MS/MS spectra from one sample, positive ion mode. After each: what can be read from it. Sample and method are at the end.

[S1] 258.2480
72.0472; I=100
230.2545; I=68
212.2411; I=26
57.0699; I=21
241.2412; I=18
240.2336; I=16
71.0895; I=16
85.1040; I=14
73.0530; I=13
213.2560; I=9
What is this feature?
Losses from the precursor: CH2O2 to 212.2411. Low-mass fragments fit 57.0699 C4H9+. Elutes at 5.5 min.

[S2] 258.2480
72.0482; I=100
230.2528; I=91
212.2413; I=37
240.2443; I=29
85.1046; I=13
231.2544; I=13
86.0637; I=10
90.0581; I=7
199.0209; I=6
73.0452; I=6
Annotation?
Losses from the precursor: CO to 230.2528, CH2O2 to 212.2413. Elutes at 5.3 min.

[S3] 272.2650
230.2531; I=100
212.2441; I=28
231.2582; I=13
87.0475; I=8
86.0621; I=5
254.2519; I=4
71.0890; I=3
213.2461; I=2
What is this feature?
Losses from the precursor: C2H2O to 230.2531, C2H4O2 to 212.2441. Elutes at 5.6 min.

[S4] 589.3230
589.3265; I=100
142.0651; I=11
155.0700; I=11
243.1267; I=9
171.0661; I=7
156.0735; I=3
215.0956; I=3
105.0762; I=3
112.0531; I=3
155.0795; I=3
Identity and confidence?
No confident match or formula. Elutes at 6.0 min.

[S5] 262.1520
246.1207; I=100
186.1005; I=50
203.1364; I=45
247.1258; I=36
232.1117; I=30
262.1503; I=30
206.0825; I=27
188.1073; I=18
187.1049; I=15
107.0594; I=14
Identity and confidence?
Unassigned. Elutes at 6.1 min.

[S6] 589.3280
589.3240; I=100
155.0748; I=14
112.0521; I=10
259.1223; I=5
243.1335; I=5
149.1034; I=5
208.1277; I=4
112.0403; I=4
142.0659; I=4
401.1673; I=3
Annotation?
Low-mass fragments fit 142.0659 C10H8N+, 112.0403 C5H6NO2+. Elutes at 6.2 min.

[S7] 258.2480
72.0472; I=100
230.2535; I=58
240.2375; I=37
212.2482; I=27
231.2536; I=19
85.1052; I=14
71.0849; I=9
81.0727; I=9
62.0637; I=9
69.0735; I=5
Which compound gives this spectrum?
Losses from the precursor: H2O to 240.2375, CO to 230.2535. Elutes at 5.3 min.

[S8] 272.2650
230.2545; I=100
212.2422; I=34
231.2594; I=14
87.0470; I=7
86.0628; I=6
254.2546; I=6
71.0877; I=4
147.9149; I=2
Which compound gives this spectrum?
Losses from the precursor: C2H2O to 230.2545, C2H4O2 to 212.2422. Elutes at 5.6 min.

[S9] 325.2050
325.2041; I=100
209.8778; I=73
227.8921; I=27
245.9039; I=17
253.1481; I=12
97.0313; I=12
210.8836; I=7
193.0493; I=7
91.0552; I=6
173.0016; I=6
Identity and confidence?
Low-mass fragments fit 91.0552 C7H7+. Elutes at 5.3 min.

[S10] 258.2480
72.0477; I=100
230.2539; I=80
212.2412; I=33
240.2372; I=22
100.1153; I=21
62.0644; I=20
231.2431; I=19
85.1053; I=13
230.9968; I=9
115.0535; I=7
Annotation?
Losses from the precursor: H2O to 240.2372, CH2O2 to 212.2412. Elutes at 5.4 min.

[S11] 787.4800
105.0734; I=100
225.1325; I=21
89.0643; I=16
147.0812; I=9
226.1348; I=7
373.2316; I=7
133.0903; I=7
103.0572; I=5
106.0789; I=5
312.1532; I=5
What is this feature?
Best ion formula, uncertain: C39H63N8O9+. This spectrum alone may not be enough to confirm it. Much of the strong signal is not assigned to this ion. Elutes at 5.8 min.

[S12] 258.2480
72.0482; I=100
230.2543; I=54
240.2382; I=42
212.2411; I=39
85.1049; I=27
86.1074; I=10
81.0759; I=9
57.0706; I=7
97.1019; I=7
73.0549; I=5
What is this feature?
Losses from the precursor: H2O to 240.2382, CH2O2 to 212.2411. Low-mass fragments fit 57.0706 C4H9+. Elutes at 5.3 min.

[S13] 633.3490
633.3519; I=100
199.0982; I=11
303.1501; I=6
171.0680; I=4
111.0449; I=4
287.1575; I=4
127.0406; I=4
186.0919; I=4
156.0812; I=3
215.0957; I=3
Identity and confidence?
Low-mass fragments fit 156.0812 C11H10N+, 111.0449 C6H7O2+. Elutes at 5.9 min.

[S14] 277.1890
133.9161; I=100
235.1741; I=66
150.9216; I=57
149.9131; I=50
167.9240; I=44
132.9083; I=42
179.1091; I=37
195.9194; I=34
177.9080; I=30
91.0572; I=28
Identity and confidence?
No annotation. Elutes at 6.1 min.

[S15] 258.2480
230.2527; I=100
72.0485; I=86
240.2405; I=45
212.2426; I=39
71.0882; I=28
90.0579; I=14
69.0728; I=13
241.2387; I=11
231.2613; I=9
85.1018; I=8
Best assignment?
Losses from the precursor: CO to 230.2527, CH2O2 to 212.2426. Elutes at 5.4 min.

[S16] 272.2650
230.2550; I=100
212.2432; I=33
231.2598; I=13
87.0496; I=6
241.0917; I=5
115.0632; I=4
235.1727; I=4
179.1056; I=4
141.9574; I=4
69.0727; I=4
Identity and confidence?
Losses from the precursor: C2H2O to 230.2550, C2H4O2 to 212.2432. Elutes at 5.7 min.

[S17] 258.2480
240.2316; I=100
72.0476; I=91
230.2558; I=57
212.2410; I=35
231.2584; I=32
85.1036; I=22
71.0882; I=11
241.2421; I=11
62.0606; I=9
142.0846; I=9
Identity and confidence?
Losses from the precursor: CH2O2 to 212.2410. Elutes at 5.5 min.

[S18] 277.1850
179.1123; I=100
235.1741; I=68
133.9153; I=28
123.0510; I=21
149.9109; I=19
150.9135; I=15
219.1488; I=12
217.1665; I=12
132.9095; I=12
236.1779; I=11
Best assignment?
Losses from the precursor: C2H2O to 235.1741. Elutes at 6.0 min.

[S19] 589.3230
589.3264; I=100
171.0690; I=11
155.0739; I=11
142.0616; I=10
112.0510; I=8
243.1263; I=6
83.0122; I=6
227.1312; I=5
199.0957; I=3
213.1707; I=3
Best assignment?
Low-mass fragments fit 142.0616 C5H8N3O2+, 112.0510 C4H6N3O+. Elutes at 6.0 min.

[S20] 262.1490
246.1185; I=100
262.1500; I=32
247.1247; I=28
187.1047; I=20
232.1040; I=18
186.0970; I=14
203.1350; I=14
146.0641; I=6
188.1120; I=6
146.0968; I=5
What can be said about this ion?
Candidate ion formulas, none certain: C12H24NO3S+ 0.67. Top candidate: [M+H]+ of C12H23NO3S. Assuming C12H24NO3S+: assigned ions: 246.1185 C11H20NO3S+, 188.1120 C9H18NOS+, 146.0968 C10H12N+, 146.0641 C6H12NOS+. Elutes at 6.1 min.

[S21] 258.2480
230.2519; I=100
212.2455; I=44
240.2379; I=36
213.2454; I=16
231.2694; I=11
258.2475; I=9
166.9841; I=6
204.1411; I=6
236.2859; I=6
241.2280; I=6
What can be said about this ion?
Losses from the precursor: H2O to 240.2379, CO to 230.2519. Elutes at 5.3 min.

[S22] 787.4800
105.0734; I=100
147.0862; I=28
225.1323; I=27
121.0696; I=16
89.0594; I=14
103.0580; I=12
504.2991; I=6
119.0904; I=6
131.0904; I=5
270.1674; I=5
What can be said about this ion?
Best ion formula, uncertain: C39H63N8O9+. This spectrum alone may not be enough to confirm it. Much of the strong signal is not assigned to this ion. Elutes at 5.7 min.

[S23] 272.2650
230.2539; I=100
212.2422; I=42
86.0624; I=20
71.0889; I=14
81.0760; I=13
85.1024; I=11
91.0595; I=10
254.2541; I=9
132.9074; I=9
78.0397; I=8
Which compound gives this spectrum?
Losses from the precursor: C2H2O to 230.2539, C2H4O2 to 212.2422. Elutes at 5.7 min.

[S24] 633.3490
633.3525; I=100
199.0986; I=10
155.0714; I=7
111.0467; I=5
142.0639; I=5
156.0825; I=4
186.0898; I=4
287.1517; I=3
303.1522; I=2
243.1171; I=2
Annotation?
Low-mass fragments fit 156.0825 C11H10N+, 155.0714 C8H11O3+. Elutes at 5.9 min.

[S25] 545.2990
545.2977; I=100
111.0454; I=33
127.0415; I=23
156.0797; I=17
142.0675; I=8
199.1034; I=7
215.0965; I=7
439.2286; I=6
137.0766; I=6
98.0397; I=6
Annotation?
Low-mass fragments fit 111.0454 C6H7O2+. Elutes at 6.2 min.

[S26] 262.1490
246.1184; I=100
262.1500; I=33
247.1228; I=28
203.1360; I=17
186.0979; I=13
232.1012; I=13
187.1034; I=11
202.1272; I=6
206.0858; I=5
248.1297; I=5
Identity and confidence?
Candidate ion formulas, none certain: C12H24NO3S+ 0.56. Top candidate: [M+H]+ of C12H23NO3S. Assuming C12H24NO3S+: fragments: 246.1184 C11H20NO3S+, 232.1012 C10H18NO3S+, 206.0858 C8H16NO3S+, 202.1272 C10H20NOS+. Elutes at 6.1 min.

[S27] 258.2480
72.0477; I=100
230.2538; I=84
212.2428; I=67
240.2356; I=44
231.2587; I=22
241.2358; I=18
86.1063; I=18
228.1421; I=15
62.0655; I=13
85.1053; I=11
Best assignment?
Losses from the precursor: CH2O2 to 212.2428. Elutes at 5.4 min.

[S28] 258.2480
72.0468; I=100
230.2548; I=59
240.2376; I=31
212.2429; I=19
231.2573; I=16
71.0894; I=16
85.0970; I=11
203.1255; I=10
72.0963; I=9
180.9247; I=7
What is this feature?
Losses from the precursor: H2O to 240.2376, CH2O2 to 212.2429. Elutes at 5.2 min.

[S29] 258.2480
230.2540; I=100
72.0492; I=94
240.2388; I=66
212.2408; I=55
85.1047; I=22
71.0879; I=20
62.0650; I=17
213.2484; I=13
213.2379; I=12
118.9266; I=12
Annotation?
Losses from the precursor: CH2O2 to 212.2408. Elutes at 5.4 min.

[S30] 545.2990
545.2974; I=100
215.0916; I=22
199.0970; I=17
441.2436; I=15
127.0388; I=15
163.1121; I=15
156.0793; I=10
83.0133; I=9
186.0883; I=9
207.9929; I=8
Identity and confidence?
Low-mass fragments fit 83.0133 C4H3O2+. Elutes at 6.0 min.

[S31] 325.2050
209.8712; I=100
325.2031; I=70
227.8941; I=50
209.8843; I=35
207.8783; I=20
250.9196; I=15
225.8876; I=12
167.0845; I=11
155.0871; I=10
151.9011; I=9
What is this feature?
No annotation. Elutes at 5.4 min.

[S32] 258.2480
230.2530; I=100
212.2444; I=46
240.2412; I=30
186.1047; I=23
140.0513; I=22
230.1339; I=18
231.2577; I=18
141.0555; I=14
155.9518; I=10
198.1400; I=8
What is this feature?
Losses from the precursor: CO to 230.2530. Elutes at 5.3 min.

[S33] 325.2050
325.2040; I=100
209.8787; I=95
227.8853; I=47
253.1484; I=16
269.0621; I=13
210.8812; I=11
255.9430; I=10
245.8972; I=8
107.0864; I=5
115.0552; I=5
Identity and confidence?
Low-mass fragments fit 115.0552 C9H7+, 107.0864 C8H11+. Elutes at 5.3 min.

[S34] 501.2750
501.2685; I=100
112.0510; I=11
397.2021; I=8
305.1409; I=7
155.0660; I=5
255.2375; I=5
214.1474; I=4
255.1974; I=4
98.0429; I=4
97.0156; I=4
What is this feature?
Low-mass fragments fit 112.0510 C4H6N3O+. Elutes at 6.2 min.

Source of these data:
Species: Bacillus velezensis and Rhizoctonia solani
MS platform: Xevo G2 Q-Tof
Preparation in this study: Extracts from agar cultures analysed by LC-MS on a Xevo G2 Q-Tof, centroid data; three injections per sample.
Setting: interaction zone
Treatment: co-culture with R. solani
Study: Cocultivos B. velezensis contra patogenos B. glumae, G. graminis y R. solani
